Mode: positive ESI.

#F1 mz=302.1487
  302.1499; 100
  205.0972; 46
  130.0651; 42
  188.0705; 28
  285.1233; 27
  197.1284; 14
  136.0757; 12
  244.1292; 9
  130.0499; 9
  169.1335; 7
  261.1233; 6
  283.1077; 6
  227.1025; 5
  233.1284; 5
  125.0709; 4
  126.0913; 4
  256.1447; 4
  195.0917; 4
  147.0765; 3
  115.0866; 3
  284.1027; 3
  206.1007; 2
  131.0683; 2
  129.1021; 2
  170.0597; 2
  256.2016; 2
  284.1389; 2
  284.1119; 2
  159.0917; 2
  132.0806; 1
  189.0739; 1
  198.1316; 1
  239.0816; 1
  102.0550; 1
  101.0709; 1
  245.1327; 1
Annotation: Tentatively prolyltryptophan, O=C(O)C(Cc1c[nH]c2ccccc12)NC(=O)C1CCCN1 or a related isomer (C16H19N3O3, [M+H]+). Class: Carboxylic acids and derivatives. RT = 114 s.
Peak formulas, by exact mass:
- 302.1499 precursor
- 285.1233 C16H17N2O3+
- 261.1233 C14H17N2O3+
- 256.1447 C15H18N3O+
- 233.1284 C13H17N2O2+
- 205.0972 C11H13N2O2+
- 197.1284 C10H17N2O2+
- 195.0917 C13H11N2+
- 188.0705 C11H10NO2+
- 170.0597 C11H8NO+
- 147.0765 C5H11N2O3+
- 136.0757 C8H10NO+
- 130.0651 C9H8N+
- 130.0499 C5H8NO3+
- 129.1021 C6H13N2O+
- 126.0913 C7H12NO+
- 125.0709 C6H9N2O+
- 115.0866 C5H11N2O+
Ranked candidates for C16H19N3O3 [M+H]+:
- prolyltryptophan, O=C(O)C(Cc1c[nH]c2ccccc12)NC(=O)C1CCCN1, p=56%
- other, p=44%

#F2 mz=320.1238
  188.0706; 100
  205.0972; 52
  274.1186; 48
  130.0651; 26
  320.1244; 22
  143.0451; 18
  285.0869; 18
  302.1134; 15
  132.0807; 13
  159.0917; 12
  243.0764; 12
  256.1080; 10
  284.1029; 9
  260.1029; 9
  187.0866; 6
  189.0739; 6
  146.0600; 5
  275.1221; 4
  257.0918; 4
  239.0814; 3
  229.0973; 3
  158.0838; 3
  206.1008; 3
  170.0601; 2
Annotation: Tentatively aspartyltryptophan, NC(CC(=O)O)C(=O)NC(Cc1c[nH]c2ccccc12)C(=O)O or a related isomer (C15H17N3O5, [M+H]+). Class: Carboxylic acids and derivatives. RT = 112 s.
Peak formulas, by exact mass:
- 320.1244 precursor
- 302.1134 C15H16N3O4+
- 285.0869 C15H13N2O4+
- 284.1029 C15H14N3O3+
- 274.1186 C14H16N3O3+
- 260.1029 C13H14N3O3+
- 256.1080 C14H14N3O2+
- 243.0764 C13H11N2O3+
- 205.0972 C11H13N2O2+
- 188.0706 C11H10NO2+
- 187.0866 C11H11N2O+
- 159.0917 C10H11N2+
- 146.0600 C9H8NO+
- 143.0451 C5H7N2O3+
- 132.0807 C9H10N+
- 130.0651 C9H8N+
Ranked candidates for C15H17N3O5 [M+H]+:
- aspartyltryptophan, NC(CC(=O)O)C(=O)NC(Cc1c[nH]c2ccccc12)C(=O)O, p=56%
- NC(CC(=O)NC(Cc1c[nH]c2ccccc12)C(=O)O)C(=O)O, p=4%
- other, p=40%

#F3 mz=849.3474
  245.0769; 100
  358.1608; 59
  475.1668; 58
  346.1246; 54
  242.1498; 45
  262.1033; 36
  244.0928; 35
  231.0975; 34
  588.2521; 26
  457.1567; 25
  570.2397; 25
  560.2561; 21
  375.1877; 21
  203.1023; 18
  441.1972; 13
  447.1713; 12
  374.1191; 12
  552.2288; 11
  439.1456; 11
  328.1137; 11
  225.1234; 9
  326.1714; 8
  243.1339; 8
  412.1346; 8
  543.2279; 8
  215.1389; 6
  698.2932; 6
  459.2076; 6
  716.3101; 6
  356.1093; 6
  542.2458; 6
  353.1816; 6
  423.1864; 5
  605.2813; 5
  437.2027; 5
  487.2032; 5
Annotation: Tentative composition C33H53N8O18+. RT = 93 s.
Peak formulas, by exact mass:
- 244.0928 C9H14N3O5+
- 243.1339 C11H19N2O4+
- 242.1498 C11H20N3O3+
- 231.0975 C9H15N2O5+
- 225.1234 C11H17N2O3+
- 215.1389 C10H19N2O3+
- 203.1023 C8H15N2O4+

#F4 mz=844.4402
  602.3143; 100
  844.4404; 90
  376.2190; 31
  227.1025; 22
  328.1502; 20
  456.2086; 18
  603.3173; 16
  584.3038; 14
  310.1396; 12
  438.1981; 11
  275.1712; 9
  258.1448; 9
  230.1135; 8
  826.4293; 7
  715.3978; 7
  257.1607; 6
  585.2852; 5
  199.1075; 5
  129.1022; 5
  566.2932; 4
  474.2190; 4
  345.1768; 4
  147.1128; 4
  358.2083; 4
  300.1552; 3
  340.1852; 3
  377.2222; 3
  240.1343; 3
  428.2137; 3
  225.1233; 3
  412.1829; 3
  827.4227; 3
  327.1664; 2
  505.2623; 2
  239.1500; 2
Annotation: Tentative composition C36H62N9O14+. RT = 113 s.
Peak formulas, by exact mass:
- 844.4404 precursor
- 826.4293 C36H60N9O13+
- 715.3978 C31H55N8O11+
- 275.1712 C11H23N4O4+
- 257.1607 C11H21N4O3+
- 230.1135 C9H16N3O4+
- 227.1025 C10H15N2O4+
- 199.1075 C9H15N2O3+
- 129.1022 C6H13N2O+

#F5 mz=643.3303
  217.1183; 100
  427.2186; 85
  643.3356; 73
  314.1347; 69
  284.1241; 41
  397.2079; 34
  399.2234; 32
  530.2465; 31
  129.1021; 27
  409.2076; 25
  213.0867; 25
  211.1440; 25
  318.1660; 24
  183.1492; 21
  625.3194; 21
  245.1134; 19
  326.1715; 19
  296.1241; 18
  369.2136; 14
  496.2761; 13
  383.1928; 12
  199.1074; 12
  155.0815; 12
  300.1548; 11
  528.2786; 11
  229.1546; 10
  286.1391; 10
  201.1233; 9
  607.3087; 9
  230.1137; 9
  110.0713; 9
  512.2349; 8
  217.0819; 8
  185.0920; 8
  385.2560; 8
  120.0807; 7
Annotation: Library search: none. Formula: undetermined. Neutral losses: H2O to 625.3194. Low-mass fragments fit 120.0807 C8H10N+. RT = 118 s

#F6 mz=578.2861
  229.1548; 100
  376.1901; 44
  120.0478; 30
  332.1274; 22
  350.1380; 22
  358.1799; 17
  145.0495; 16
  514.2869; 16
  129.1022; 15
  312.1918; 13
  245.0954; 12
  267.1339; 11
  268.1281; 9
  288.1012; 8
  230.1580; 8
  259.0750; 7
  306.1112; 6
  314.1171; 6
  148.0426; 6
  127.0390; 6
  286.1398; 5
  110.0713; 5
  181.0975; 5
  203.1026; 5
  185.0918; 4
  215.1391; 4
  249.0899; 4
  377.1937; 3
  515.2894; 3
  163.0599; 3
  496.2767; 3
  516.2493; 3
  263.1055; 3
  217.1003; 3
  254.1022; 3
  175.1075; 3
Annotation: Tentative composition C24H44N5O9S+. RT = 106 s.
Peak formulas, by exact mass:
- 514.2869 C23H40N5O8+
- 376.1901 C16H30N3O5S+
- 358.1799 C16H28N3O4S+
- 350.1380 C13H24N3O6S+
- 332.1274 C13H22N3O5S+
- 312.1918 C15H26N3O4+
- 286.1398 C12H20N3O5+
- 267.1339 C13H19N2O4+
- 229.1548 C11H21N2O3+
- 215.1391 C10H19N2O3+
- 203.1026 C8H15N2O4+
- 185.0918 C8H13N2O3+
- 181.0975 C9H13N2O2+
- 148.0426 C5H10NO2S+
- 145.0495 C6H9O4+
- 129.1022 C6H13N2O+
- 127.0390 C6H7O3+
- 120.0478 C4H10NOS+
- 110.0713 C5H8N3+

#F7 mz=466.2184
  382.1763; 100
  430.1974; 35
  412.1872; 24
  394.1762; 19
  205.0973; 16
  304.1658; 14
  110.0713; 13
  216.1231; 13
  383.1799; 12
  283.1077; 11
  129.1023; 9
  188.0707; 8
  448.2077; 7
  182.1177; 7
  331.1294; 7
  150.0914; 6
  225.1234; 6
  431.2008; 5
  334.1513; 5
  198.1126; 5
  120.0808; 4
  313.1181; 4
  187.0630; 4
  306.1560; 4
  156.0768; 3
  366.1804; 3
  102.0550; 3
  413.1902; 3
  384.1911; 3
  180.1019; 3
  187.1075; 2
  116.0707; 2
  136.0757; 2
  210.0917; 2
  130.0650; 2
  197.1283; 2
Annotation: Ion C22H32N3O8+, likely [M+H]+ of C22H31N3O8; structure open. RT = 124 s.
Peak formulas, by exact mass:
- 448.2077 C22H30N3O7+
- 430.1974 C22H28N3O6+
- 412.1872 C22H26N3O5+
- 394.1762 C22H24N3O4+
- 382.1763 C21H24N3O4+
- 334.1513 C14H24NO8+
- 331.1294 C17H19N2O5+
- 304.1658 C16H22N3O3+
- 225.1234 C11H17N2O3+
- 216.1231 C10H18NO4+
- 205.0973 C11H13N2O2+
- 198.1126 C10H16NO3+
- 188.0707 C11H10NO2+
- 182.1177 C10H16NO2+
- 150.0914 C9H12NO+
- 129.1023 C6H13N2O+
- 120.0808 C8H10N+
- 110.0713 C5H8N3+

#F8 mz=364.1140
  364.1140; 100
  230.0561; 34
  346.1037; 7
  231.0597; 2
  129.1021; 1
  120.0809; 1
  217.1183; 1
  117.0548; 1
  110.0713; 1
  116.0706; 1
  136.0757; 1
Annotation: Likely 7,8-Didemethyl-8-hydroxy-5-deazariboflavin, O=c1nc2n(CC(O)C(O)C(O)CO)c3cc(O)ccc3cc-2c(=O)[nH]1 (C16H17N3O7, [M+H]+). RT = 109 s.
Peak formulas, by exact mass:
- 364.1140 precursor
- 346.1037 C16H16N3O6+
- 230.0561 C11H8N3O3+ from *n1c2nc(=O)[nH]c(=O)c-2cc2ccc(O)cc21
Ranked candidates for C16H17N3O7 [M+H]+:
- 7,8-Didemethyl-8-hydroxy-5-deazariboflavin, O=c1nc2n(CC(O)C(O)C(O)CO)c3cc(O)ccc3cc-2c(=O)[nH]1, p=80%
- other, p=20%

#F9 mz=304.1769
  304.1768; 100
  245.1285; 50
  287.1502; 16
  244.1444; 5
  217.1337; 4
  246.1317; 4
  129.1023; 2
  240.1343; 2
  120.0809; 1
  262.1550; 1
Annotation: Tentatively N=C(N)NCCCC1NC(=O)C(Cc2ccccc2)NC1=O or a related isomer (C15H21N5O2, [M+H]+). Class: Carboxylic acids and derivatives. RT = 53 s.
Peak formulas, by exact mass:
- 304.1768 precursor
- 287.1502 C15H19N4O2+
- 245.1285 C14H17N2O2+
- 244.1444 C14H18N3O+
- 217.1337 C13H17N2O+
- 129.1023 C6H13N2O+
Ranked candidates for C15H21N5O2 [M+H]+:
- N=C(N)NCCCC1NC(=O)C(Cc2ccccc2)NC1=O, p=64%
- other, p=36%

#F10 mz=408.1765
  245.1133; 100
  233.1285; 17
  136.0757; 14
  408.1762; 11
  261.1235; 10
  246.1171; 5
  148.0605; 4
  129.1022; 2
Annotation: [M+H]+ of C19H25N3O7; probably Tyr-Pro-Glu, NC(Cc1ccc(O)cc1)C(=O)N1CCCC1C(=O)NC(CCC(=O)O)C(=O)O or a near isomer. Class: Polypeptides. RT = 44 s.
Peak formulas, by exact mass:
- 408.1762 precursor
- 261.1235 C14H17N2O3+
- 245.1133 C10H17N2O5+
- 233.1285 C13H17N2O2+
- 136.0757 C8H10NO+
Ranked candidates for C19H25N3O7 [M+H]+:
- Tyr-Pro-Glu, NC(Cc1ccc(O)cc1)C(=O)N1CCCC1C(=O)NC(CCC(=O)O)C(=O)O, p=77%
- other, p=23%

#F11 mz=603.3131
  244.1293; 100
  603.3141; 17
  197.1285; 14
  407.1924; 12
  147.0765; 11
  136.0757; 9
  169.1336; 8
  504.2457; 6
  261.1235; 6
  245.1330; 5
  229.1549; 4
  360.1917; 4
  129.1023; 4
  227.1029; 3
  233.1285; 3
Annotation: [M+H]+ of C29H42N6O8; probably CC(C)C(N)C(=O)N1CCCC1C(=O)NC(Cc1ccc(O)cc1)C(=O)N1CCCC1C(=O)NC(CCC(N)=O)C(=O)O or a near isomer. Class: Polypeptides. RT = 110 s.
Peak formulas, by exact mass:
- 603.3141 precursor
- 504.2457 C24H34N5O7+
- 407.1924 C19H27N4O6+
- 261.1235 C14H17N2O3+
- 244.1293 C10H18N3O4+
- 229.1549 C11H21N2O3+
- 197.1285 C10H17N2O2+
- 169.1336 C9H17N2O+
- 147.0765 C5H11N2O3+
- 136.0757 C8H10NO+
Ranked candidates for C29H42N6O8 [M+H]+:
- CC(C)C(N)C(=O)N1CCCC1C(=O)NC(Cc1ccc(O)cc1)C(=O)N1CCCC1C(=O)NC(CCC(N)=O)C(=O)O, p=77%
- other, p=23%

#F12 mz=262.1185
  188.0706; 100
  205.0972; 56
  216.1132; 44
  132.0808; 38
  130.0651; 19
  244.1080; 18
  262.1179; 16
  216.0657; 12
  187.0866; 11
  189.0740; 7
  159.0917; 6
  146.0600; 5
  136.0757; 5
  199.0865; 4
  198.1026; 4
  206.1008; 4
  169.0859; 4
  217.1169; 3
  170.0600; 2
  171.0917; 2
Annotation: Tentatively Glycyl-tryptophan, NCC(=O)NC(Cc1c[nH]c2ccccc12)C(=O)O or a related isomer (C13H15N3O3, [M+H]+). Class: Carboxylic acids and derivatives. RT = 99 s.
Peak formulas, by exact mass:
- 262.1179 precursor
- 244.1080 C13H14N3O2+
- 216.1132 C12H14N3O+
- 216.0657 C12H10NO3+
- 205.0972 C11H13N2O2+
- 199.0865 C12H11N2O+
- 188.0706 C11H10NO2+
- 187.0866 C11H11N2O+
- 159.0917 C10H11N2+
- 146.0600 C9H8NO+
- 136.0757 C8H10NO+
- 132.0808 C9H10N+
- 130.0651 C9H8N+
Ranked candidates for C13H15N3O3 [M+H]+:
- Glycyl-tryptophan, NCC(=O)NC(Cc1c[nH]c2ccccc12)C(=O)O, p=67%
- other, p=33%

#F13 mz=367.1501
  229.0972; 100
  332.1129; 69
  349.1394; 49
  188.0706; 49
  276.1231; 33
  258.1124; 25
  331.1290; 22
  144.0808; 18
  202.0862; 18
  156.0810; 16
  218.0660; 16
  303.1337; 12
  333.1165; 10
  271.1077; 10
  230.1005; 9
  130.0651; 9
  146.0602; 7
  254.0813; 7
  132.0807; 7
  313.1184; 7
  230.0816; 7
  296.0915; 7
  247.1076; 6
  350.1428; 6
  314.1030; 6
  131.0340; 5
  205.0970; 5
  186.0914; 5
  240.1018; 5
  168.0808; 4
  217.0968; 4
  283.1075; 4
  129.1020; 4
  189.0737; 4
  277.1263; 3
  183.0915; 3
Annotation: [M+H]+ of C17H22N2O7; probably 1-beta-D-Glucopyranosyl-L-tryptophan, NC(Cc1cn(C2OC(CO)C(O)C(O)C2O)c2ccccc12)C(=O)O or a near isomer. RT = 53 s.
Peak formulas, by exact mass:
- 349.1394 C17H21N2O6+
- 332.1129 C17H18NO6+
- 331.1290 C17H19N2O5+
- 314.1030 C17H16NO5+
- 313.1184 C17H17N2O4+
- 303.1337 C16H19N2O4+
- 296.0915 C17H14NO4+
- 276.1231 C15H18NO4+
- 271.1077 C15H15N2O3+
- 258.1124 C15H16NO3+
- 254.0813 C15H12NO3+
- 247.1076 C13H15N2O3+
- 240.1018 C15H14NO2+
- 230.0816 C13H12NO3+
- 229.0972 C13H13N2O2+
- 218.0660 C8H12NO6+
- 205.0970 C11H13N2O2+
- 202.0862 C12H12NO2+
- 188.0706 C11H10NO2+
- 186.0914 C12H12NO+
- 156.0810 C11H10N+
- 146.0602 C9H8NO+
- 144.0808 C10H10N+
- 132.0807 C9H10N+
- 131.0340 C5H7O4+
- 130.0651 C9H8N+
Ranked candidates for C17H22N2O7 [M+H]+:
- Tryptophan 2-C-mannoside, NC(Cc1c(C2OC(CO)C(O)C(O)C2O)[nH]c2ccccc12)C(=O)O, p=30%
- 1-beta-D-Glucopyranosyl-L-tryptophan, NC(Cc1cn(C2OC(CO)C(O)C(O)C2O)c2ccccc12)C(=O)O, p=22%
- O=C(O)C1Cc2c([nH]c3ccccc23)C(C(O)C(O)C(O)C(O)CO)N1, p=3%
- other, p=45%

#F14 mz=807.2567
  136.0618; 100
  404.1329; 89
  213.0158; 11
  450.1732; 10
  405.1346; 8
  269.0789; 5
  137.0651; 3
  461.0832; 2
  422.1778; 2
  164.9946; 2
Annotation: Tentative composition C28H45N10O14P2+. Class: Purine nucleotides. RT = 110 s.
Peak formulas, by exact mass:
- 213.0158 C5H10O7P+
- 136.0618 C5H6N5+

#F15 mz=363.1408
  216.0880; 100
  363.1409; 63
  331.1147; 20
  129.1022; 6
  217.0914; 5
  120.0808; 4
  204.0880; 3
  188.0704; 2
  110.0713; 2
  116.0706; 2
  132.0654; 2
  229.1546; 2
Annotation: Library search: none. Formula: undetermined. Neutral losses: CH4O to 331.1147. RT = 121 s

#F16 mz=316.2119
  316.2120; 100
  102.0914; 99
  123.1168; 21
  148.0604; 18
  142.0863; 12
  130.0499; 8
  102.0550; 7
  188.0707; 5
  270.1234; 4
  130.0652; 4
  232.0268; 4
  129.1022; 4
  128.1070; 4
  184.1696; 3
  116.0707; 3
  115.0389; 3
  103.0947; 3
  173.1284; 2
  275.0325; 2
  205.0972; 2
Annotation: Tentative composition C16H30NO5+. RT = 108 s.
Peak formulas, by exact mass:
- 316.2120 precursor
- 148.0604 C5H10NO4+
- 142.0863 C7H12NO2+
- 130.0652 C9H8N+
- 130.0499 C5H8NO3+
- 123.1168 C9H15+
- 102.0914 C5H12NO+
- 102.0550 C4H8NO2+
Ranked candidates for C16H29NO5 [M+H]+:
- CC1(C)CC(OC(=O)CCCC(=O)O)CC(C)(C)N1CCO (in silico), p=12%
- other, p=88%

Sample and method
Source: Streptomyces sp.
Acquired on: Q Exactive
Study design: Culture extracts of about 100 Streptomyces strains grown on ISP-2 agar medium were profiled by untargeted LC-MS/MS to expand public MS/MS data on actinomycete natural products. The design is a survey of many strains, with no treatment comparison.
Preparation in this study: Strains grown 14 days at 28 C on solid ISP-2 in 96-deep-well plates, extracted with methanol by sonication, dried, redissolved in 50% methanol. Kinetex C18 UHPLC, Q Exactive, positive mode DDA.
Medium: ISP-2 agar
Method: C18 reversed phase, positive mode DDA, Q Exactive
Time: 14 days
Material: culture extract
Extract: methanol
Dataset: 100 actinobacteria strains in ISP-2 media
